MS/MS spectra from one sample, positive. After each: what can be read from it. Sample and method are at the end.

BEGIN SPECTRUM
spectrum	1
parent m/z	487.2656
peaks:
163.0300 / 12,
179.0280 / 14,
205.1578 / 8 C14H21O+,
245.0826 / 12 C14H13O4+,
263.0902 / 100 C14H15O5+,
264.0932 / 11,
451.2443 / 28 C28H35O5+ loss of 2 H2O,
469.2621 / 48 C28H37O6+ loss of H2O,
470.2461 / 9,
487.2670 / 62 C28H39O7+ precursor
END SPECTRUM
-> Best ion formula, uncertain: C28H39O7+. It comes off at 6.2 min.

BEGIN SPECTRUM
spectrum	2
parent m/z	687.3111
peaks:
201.0874 / 10 C11H14NaO2+,
337.1432 / 7,
352.1346 / 11,
355.1494 / 100,
356.1510 / 30,
357.1564 / 7,
371.1001 / 12,
389.1212 / 6,
518.2258 / 7,
518.7363 / 5
END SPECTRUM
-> C38H48NaO10+; most likely C19H24O5 as [2M+Na]+. No structure assigned. This ion alone may not settle the call. It comes off at 6.4 min.

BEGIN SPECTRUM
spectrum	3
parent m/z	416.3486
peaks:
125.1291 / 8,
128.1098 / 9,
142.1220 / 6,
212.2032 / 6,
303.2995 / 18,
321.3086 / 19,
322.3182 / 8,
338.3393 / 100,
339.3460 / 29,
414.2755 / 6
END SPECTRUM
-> Candidate ion formulas, none certain: C27H46NO2+ (36% of fragment height). It comes off at 9.4 min.

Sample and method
Study organism: Fungi
Instrument: maXis
Study design: A collection of fungal isolates from varied environments profiled by LC-MS on a maXis instrument for the GNPS platform.
Sample metadata: method: maXis
Title: Fungi Collection
MassIVE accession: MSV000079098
